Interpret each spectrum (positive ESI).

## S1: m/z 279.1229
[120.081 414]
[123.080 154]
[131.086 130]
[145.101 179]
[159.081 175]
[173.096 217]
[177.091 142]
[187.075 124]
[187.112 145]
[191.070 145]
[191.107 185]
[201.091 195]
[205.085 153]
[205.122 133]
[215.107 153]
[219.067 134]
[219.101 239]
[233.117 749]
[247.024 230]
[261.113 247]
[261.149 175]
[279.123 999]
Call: Losses from the precursor: H2O to 261.113, CH2O2 to 233.117, C2H4O2 to 219.101, CH2O2 + H2O to 215.107. By mass alone: 123.080 C8H11O+, 120.081 C8H10N+. Often a marker: 120.081 (phenylalanine immonium); isomers are possible. RT = 5.4 min

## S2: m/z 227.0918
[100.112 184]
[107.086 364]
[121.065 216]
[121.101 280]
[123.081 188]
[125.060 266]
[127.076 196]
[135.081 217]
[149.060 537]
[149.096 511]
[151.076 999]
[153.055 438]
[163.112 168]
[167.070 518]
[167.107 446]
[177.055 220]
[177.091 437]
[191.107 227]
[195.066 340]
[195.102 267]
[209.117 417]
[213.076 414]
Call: Losses from the precursor: CH4O to 195.066, C2H4O2 to 167.070. By mass alone: 153.055 C8H9O3+, 149.096 C10H13O+, 135.081 C9H11O+, 127.076 C7H11O2+, 125.060 C7H9O2+, 123.081 C8H11O+, 121.101 C9H13+, 121.065 C8H9O+, 107.086 C8H11+. RT = 5.4 min

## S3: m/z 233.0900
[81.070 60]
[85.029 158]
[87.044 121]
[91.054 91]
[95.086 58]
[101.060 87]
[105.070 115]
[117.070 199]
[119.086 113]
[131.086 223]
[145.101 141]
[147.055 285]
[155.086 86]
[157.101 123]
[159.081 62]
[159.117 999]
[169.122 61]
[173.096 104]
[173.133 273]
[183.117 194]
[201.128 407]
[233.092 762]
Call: By mass alone: 105.070 C8H9+, 101.060 C5H9O2+, 95.086 C7H11+, 91.054 C7H7+, 87.044 C4H7O2+, 85.029 C4H5O2+, 81.070 C6H9+. RT = 5.4 min

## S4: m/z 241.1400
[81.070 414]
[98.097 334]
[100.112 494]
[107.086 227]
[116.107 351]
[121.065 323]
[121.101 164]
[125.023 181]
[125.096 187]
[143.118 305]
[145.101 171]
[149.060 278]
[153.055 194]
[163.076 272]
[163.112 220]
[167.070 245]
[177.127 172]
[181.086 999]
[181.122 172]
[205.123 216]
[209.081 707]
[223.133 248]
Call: Not annotated. RT = 5.4 min

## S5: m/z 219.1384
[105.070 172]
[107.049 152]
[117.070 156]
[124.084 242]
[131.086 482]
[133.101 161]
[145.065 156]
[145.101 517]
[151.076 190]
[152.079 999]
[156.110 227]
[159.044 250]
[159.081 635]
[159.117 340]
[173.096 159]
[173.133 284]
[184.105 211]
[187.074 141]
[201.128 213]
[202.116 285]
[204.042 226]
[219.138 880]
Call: C14H19O2+; most likely C14H18O2 as [M+H]+. No structure assigned. (p = 0.85). RT = 5.4 min.
Fragment ions: 219.138 = precursor; 201.128 = C14H17O+ (H2O lost); 173.133 = C13H17+ (CH2O2 lost); 173.096 = C12H13O+ (C2H6O lost); 159.117 = C12H15+ (C2H4O2 lost); 159.081 = C11H11O+ (C3H8O lost); 151.076 = C9H11O2+ (C5H8 lost); 145.065 = C10H9O+ (C4H10O lost); 133.101 = C10H13+ (C4H6O2 lost); 117.070 = C9H9+ (C5H10O2 lost); 107.049 = C7H7O+ (C7H12O lost); 105.070 = C8H9+ (C6H10O2 lost)

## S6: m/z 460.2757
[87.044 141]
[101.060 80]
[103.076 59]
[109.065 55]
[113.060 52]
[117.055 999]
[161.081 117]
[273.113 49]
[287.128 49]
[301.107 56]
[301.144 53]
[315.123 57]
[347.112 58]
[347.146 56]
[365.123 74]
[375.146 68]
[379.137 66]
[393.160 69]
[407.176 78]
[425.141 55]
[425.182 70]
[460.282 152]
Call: Tentatively COC(=O)COCCOCCOCCOCCOCCOCCOCCOCCO or a related isomer (C19H38O11, [M+NH4]+). (p = 0.51). RT = 5.4 min.
Fragment ions: 161.081 = C7H13O4+; 117.055 = C5H9O3+; 113.060 = C6H9O2+; 109.065 = C7H9O+; 103.076 = C5H11O2+; 101.060 = C5H9O2+; 87.044 = C4H7O2+
Candidates for C19H38O11 [M+NH4]+, with the chance of each: COC(=O)COCCOCCOCCOCCOCCOCCOCCOCCO (33%); O=C(O)CCOCCOCCOCCOCCOCCOCCOCCOCCO (6%); none of these (61%)

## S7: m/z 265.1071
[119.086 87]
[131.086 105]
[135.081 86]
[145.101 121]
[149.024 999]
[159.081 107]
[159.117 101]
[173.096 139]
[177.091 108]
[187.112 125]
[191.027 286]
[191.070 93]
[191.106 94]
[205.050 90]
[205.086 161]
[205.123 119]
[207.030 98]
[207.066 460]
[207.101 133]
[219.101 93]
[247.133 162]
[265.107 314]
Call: C14H17O5+; most likely C14H16O5 as [M+H]+. No structure assigned. (p = 0.84). RT = 5.4 min.
Fragment ions: 265.107 = precursor; 219.101 = C13H15O3+ (CH2O2 lost); 207.101 = C12H15O3+ (C2H2O2 lost); 207.066 = C11H11O4+ (C3H6O lost); 207.030 = C10H7O5+ (C4H10 lost); 205.086 = C12H13O3+ (C2H4O2 lost); 205.050 = C11H9O4+ (C3H8O lost); 191.106 = C12H15O2+ (C2H2O3 lost); 191.070 = C11H11O3+ (C3H6O2 lost); 187.112 = C13H15O+ (CH2O4 lost); 177.091 = C11H13O2+ (C3H4O3 lost); 173.096 = C12H13O+ (C2H4O4 lost); 159.117 = C12H15+ (C2H2O5 lost); 159.081 = C11H11O+ (C3H6O4 lost); 149.024 = C8H5O3+ (C6H12O2 lost); 135.081 = C9H11O+ (C5H6O4 lost); 119.086 = C9H11+ (C5H6O5 lost)

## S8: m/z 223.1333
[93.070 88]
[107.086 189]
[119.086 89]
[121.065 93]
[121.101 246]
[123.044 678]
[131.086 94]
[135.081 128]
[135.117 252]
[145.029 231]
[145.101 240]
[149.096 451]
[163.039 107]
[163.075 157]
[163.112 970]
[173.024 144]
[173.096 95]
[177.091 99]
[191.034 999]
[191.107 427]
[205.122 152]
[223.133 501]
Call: Ion formula C13H19O3+; adduct and structure open. (p = 1.00). RT = 5.5 min.
Fragment ions: 223.133 = precursor; 205.122 = C13H17O2+ (H2O lost); 191.107 = C12H15O2+ (CH4O lost); 177.091 = C11H13O2+ (C2H6O lost); 173.096 = C12H13O+ (CH6O2 lost); 163.112 = C11H15O+ (C2H4O2 lost); 163.075 = C10H11O2+ (C3H8O lost); 149.096 = C10H13O+ (C3H6O2 lost); 135.117 = C10H15+ (C3H4O3 lost); 135.081 = C9H11O+ (C4H8O2 lost); 123.044 = C7H7O2+ (C6H12O lost); 121.101 = C9H13+ (C4H6O3 lost); 121.065 = C8H9O+ (C5H10O2 lost); 119.086 = C9H11+ (C4H8O3 lost); 107.086 = C8H11+ (C5H8O3 lost); 93.070 = C7H9+ (C6H10O3 lost)

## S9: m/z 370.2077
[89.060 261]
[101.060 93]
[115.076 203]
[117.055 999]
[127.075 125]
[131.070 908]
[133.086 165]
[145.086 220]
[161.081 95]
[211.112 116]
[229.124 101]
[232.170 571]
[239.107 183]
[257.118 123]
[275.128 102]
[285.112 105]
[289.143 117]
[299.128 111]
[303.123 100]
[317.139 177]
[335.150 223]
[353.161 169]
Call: Tentative composition C15H32NO9+. The call may need more than this one scan. (p = 0.55). RT = 5.5 min.
Fragment ions: 161.081 = C7H13O4+; 133.086 = C6H13O3+; 131.070 = C6H11O3+; 127.075 = C7H11O2+; 117.055 = C5H9O3+; 115.076 = C6H11O2+; 101.060 = C5H9O2+; 89.060 = C4H9O2+

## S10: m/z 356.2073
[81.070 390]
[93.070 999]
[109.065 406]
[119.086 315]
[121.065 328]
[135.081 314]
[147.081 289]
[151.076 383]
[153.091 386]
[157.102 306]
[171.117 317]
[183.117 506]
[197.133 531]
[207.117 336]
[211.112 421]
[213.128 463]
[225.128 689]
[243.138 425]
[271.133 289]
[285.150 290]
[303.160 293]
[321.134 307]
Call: Probably not a sample metabolite as such: calcium adduct ion, CaC15H35NO4Na+. (p = 0.52). RT = 5.5 min

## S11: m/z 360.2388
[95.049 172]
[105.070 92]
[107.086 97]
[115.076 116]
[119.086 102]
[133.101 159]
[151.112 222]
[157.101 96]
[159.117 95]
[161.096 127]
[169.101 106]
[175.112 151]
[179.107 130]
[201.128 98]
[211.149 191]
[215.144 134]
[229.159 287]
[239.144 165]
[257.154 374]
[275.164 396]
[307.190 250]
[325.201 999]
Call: C18H34NO6+; most likely C18H30O6 as [M+NH4]+. No structure assigned. This scan alone may not settle the call. (p = 0.81). RT = 5.5 min.
Fragment ions: 325.201 = C18H29O5+ (H2O + NH3 lost); 307.190 = C18H27O4+ (2 H2O + NH3 lost); 275.164 = C17H23O3+ (CH11NO3 lost); 257.154 = C17H21O2+ (CH13NO4 lost); 229.159 = C16H21O+ (C2H13NO5 lost); 215.144 = C15H19O+ (C3H15NO5 lost); 211.149 = C16H19+ (C2H15NO6 lost); 179.107 = C11H15O2+ (C7H19NO4 lost); 175.112 = C12H15O+ (C6H19NO5 lost); 169.101 = C13H13+ (C5H21NO6 lost); 161.096 = C11H13O+ (C7H21NO5 lost); 159.117 = C12H15+; 157.101 = C12H13+; 151.112 = C10H15O+; 133.101 = C10H13+; 119.086 = C9H11+; 115.076 = C6H11O2+; 107.086 = C8H11+; 105.070 = C8H9+; 95.049 = C6H7O+

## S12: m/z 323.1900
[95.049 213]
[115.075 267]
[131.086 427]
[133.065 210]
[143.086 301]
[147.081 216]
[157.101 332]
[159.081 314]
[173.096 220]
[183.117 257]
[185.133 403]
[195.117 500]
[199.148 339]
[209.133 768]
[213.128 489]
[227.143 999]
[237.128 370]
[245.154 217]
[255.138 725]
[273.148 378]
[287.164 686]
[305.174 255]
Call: By mass alone: 157.101 C12H13+, 143.086 C11H11+, 115.075 C6H11O2+, 95.049 C6H7O+. RT = 5.5 min

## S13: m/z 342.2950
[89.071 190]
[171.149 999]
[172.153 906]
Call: Tentative composition C18H37N4O2+. The selected precursor is its M+1 isotope peak. (p = 0.72). RT = 5.6 min

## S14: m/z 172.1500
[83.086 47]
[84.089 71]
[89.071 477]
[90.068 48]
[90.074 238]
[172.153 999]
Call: Not annotated. RT = 5.6 min

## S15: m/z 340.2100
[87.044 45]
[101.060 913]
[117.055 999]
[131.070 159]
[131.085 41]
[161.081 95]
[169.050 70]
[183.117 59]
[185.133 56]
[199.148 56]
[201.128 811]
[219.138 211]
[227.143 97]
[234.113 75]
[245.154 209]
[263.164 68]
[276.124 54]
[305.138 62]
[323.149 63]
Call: By mass alone: 161.081 C7H13O4+, 131.070 C6H11O3+, 117.055 C5H9O3+, 101.060 C5H9O2+. RT = 5.6 min

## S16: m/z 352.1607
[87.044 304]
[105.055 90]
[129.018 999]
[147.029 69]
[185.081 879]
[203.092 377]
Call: Tentatively CCCCOC(=O)COC(=O)C(O)(CC(=O)OC)CC(=O)OC or a related isomer (C14H22O9, [M+NH4]+). Likely class: Carboxylic acids and derivatives. (p = 0.51). RT = 5.6 min.
Fragment ions: 203.092 = C9H15O5+ (C5H11NO4 lost); 185.081 = C9H13O4+ (C5H13NO5 lost); 147.029 = C5H7O5+; 129.018 = C5H5O4+; 105.055 = C4H9O3+; 87.044 = C4H7O2+

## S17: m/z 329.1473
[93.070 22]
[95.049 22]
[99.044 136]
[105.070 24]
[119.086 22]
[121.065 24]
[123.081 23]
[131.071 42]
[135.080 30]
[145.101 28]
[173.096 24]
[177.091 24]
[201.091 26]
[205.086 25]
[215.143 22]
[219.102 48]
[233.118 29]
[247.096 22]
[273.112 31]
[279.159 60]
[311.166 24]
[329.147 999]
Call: C16H22N2NaO4+; most likely C16H22N2O4 as [M+Na]+. No structure assigned. Likely class: Carboxylic acids and derivatives. This ion alone may not settle the call. (p = 0.86). RT = 5.6 min.
Fragment ions: 329.147 = precursor; 273.112 = C16H17O4+ (H5N2Na lost); 247.096 = C14H15O4+ (C2H7N2Na lost); 233.118 = C14H17O3+ (C2H5N2NaO lost); 219.102 = C13H15O3+ (C3H7N2NaO lost); 215.143 = C15H19O+ (CH3N2NaO3 lost); 205.086 = C12H13O3+ (C4H9N2NaO lost); 201.091 = C13H13O2+ (C3H9N2NaO2 lost); 177.091 = C11H13O2+ (C5H9N2NaO2 lost); 173.096 = C12H13O+ (C4H9N2NaO3 lost); 135.080 = C9H11O+ (C7H11N2NaO3 lost); 131.071 = C6H11O3+ (C10H11N2NaO lost); 123.081 = C8H11O+; 121.065 = C8H9O+; 119.086 = C9H11+; 105.070 = C8H9+; 99.044 = C5H7O2+; 95.049 = C6H7O+; 93.070 = C7H9+

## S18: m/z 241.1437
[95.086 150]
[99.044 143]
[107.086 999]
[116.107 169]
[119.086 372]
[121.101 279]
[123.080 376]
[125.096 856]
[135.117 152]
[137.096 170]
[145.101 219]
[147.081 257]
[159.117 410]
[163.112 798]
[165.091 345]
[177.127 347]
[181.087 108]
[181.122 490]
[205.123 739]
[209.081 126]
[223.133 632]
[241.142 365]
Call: C13H21O4+; most likely C13H20O4 as [M+H]+. No structure assigned. (p = 0.86). RT = 5.6 min.
Fragment ions: 241.142 = precursor; 223.133 = C13H19O3+ (H2O lost); 205.123 = C13H17O2+ (2 H2O lost); 181.122 = C11H17O2+ (C2H4O2 lost); 181.087 = C10H13O3+ (C3H8O lost); 177.127 = C12H17O+ (CH2O2 + H2O lost); 165.091 = C10H13O2+ (C3H8O2 lost); 163.112 = C11H15O+ (C2H6O3 lost); 159.117 = C12H15+ (CH6O4 lost); 147.081 = C10H11O+ (C3H10O3 lost); 137.096 = C9H13O+ (C4H8O3 lost); 135.117 = C10H15+ (C3H6O4 lost); 125.096 = C8H13O+ (C5H8O3 lost); 123.080 = C8H11O+ (C5H10O3 lost); 121.101 = C9H13+ (C4H8O4 lost); 119.086 = C9H11+ (C4H10O4 lost); 107.086 = C8H11+ (C5H10O4 lost); 99.044 = C5H7O2+ (C8H14O2 lost); 95.086 = C7H11+ (C6H10O4 lost)

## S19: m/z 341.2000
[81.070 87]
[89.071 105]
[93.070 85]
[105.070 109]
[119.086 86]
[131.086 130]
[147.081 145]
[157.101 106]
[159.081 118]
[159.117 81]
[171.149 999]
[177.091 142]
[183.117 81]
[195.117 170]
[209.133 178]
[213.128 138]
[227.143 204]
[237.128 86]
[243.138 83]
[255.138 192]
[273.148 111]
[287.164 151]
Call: Tentative composition C14H30NO8+. The selected precursor is its M+1 isotope peak. RT = 5.6 min

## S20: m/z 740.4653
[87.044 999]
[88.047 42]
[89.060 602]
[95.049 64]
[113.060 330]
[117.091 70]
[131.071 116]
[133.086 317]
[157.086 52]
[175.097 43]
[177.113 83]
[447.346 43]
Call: Likely HO-PEG16-OH, OCCOCCOCCOCCOCCOCCOCCOCCOCCOCCOCCOCCOCCOCCOCCOCCO (C32H66O17, [M+NH4]+). Likely class: Organooxygen compounds. (p = 0.79). RT = 5.6 min.
Fragment ions: 177.113 = C8H17O4+; 175.097 = C8H15O4+; 157.086 = C8H13O3+; 133.086 = C6H13O3+; 131.071 = C6H11O3+; 117.091 = C6H13O2+; 113.060 = C6H9O2+; 95.049 = C6H7O+; 89.060 = C4H9O2+; 87.044 = C4H7O2+
Candidates for C32H66O17 [M+NH4]+, with the chance of each: HO-PEG16-OH, OCCOCCOCCOCCOCCOCCOCCOCCOCCOCCOCCOCCOCCOCCOCCOCCO (79%); none of these (21%)

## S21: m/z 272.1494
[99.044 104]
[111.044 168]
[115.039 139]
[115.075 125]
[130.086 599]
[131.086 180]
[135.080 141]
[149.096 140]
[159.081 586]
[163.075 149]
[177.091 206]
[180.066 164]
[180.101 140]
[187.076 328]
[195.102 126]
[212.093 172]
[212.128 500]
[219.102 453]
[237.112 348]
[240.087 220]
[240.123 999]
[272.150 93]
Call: C13H22NO5+; most likely C13H21NO5 as [M+H]+. No structure assigned. (p = 0.83). RT = 5.6 min.
Fragment ions: 272.150 = precursor; 240.123 = C12H18NO4+ (CH4O lost); 237.112 = C13H17O4+ (H2O + NH3 lost); 219.102 = C13H15O3+ (2 H2O + NH3 lost); 212.128 = C11H18NO3+ (C2H4O2 lost); 212.093 = C10H14NO4+ (C3H8O lost); 195.102 = C11H15O3+ (C2H7NO2 lost); 187.076 = C12H11O2+ (CH11NO3 lost); 180.101 = C10H14NO2+ (C3H8O3 lost); 177.091 = C11H13O2+ (C2H9NO3 lost); 163.075 = C10H11O2+ (C3H11NO3 lost); 159.081 = C11H11O+ (C2H11NO4 lost); 149.096 = C10H13O+ (C3H9NO4 lost); 135.080 = C9H11O+ (C4H11NO4 lost); 130.086 = C6H12NO2+ (C7H10O3 lost); 115.075 = C6H11O2+ (C7H11NO3 lost); 115.039 = C5H7O3+ (C8H15NO2 lost); 111.044 = C6H7O2+ (C7H15NO3 lost); 99.044 = C5H7O2+ (C8H15NO3 lost)

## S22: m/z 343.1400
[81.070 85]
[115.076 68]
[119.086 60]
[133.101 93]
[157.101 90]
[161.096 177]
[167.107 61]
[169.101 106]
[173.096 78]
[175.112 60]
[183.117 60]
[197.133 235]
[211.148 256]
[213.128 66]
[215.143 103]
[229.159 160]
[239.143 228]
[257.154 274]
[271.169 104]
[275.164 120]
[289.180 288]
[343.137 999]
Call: Losses from the precursor: C6H8O6 to 167.107. By mass alone: 169.101 C13H13+, 157.101 C12H13+, 133.101 C10H13+, 119.086 C9H11+, 115.076 C6H11O2+, 81.070 C6H9+. RT = 5.6 min

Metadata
Source given for the study: environmental samples
MS platform: Q Exactive
Setting: coral reef, Moorea
Extract: solid-phase extraction (PPL)
Material: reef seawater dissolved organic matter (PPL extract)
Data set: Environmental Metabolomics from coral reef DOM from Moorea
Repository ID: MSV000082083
